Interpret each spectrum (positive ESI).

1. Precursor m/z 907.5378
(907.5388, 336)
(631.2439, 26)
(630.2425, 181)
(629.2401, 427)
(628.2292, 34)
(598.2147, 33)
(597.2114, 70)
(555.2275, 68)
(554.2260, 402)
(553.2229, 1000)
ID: Tentative composition C55H72N4NaO6+. Estimated probability 0.51. RT 752 s.
Structure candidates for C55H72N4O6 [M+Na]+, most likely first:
Pheophytin-b, C=Cc1c(C)c2cc3nc(c4c5[nH]c(cc6nc(cc1[nH]2)C(C=O)=C6CC)c(C)c5C(=O)C4C(=O)OC)C(CCC(=O)OCC=C(C)CCCC(C)CCCC(C)CCCC(C)C)C3C, p=0.13
none of these, p=0.87

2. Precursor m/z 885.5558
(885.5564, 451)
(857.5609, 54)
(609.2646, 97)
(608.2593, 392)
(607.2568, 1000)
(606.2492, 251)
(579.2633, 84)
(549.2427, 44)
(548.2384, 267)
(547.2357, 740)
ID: Ion C55H73N4O6+, likely [M+H]+ of C55H72N4O6; structure open. Likely class: Tetrapyrroles and derivatives. Estimated probability 0.90. RT 759 s.
Structure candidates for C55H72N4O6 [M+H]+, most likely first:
C=CC1=C(C)C2=NC1=CC1=NC(=C(CC)C1=CO)C=c1[nH]c3c(c1C)C(=O)C(C(=O)OC)C=3C1=NC(=C2)C(C)C1CCC(=O)OCC=C(C)CCCC(C)CCCC(C)CCCC(C)C, p=0.30
C=CC1=C(C)C2=NC1=CC1=NC(=CC3=NC4=C(C5=NC(=C2)C(C)C5CCC(=O)OCC=C(C)CCCC(C)CCCC(C)CCCC(C)C)C(O)(C(=O)OC)C(=O)C4=C3C)C(CC)=C1C, p=0.07
C=CC1=C2C=C3N=C(C=c4[nH]c5c(c4C)C(=O)C(C(=O)OC)C=5C4=NC(=CC(=N2)C1=CO)C(C)C4CCC(=O)OCC=C(C)CCCC(C)CCCC(C)CCCC(C)C)C(CC)=C3C, p=0.04
none of these, p=0.59

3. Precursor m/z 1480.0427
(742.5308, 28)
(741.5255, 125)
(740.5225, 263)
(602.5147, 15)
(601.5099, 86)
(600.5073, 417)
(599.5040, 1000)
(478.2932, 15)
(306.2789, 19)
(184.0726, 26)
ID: Composition C82H149N2O16P2+; not identified further. Another ion of the same compound would help confirm this. Much of the strong signal is not assigned to this ion. RT 792 s.

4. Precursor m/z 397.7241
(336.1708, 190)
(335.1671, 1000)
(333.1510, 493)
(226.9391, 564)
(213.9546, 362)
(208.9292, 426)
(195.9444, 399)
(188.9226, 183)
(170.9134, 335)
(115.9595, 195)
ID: Not annotated. RT 795 s.

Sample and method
Source given for the study: food metagenome
MS platform: maXis
Study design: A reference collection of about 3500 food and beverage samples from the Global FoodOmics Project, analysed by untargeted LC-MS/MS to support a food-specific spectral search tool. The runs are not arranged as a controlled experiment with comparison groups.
Run details: material: food and beverage; method: C18 RP-UHPLC, Bruker maXis Impact Q-TOF, positive mode LC-MS/MS; extract: ethanol
Study: Global Foodomics dataset 3500
